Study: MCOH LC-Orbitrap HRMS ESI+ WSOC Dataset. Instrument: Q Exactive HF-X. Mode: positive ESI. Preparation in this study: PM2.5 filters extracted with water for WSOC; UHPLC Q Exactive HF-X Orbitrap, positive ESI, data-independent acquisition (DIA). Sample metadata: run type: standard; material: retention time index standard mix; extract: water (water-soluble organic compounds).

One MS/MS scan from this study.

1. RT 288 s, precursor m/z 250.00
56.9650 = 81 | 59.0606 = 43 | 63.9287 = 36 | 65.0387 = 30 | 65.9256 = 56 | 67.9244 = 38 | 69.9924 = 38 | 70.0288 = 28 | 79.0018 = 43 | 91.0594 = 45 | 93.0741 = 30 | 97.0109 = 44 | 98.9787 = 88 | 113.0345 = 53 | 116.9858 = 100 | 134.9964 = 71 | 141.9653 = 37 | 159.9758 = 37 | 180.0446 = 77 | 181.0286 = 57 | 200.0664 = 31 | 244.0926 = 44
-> Reads as inorganic or metal-containing ion. This scan alone may not settle the call.
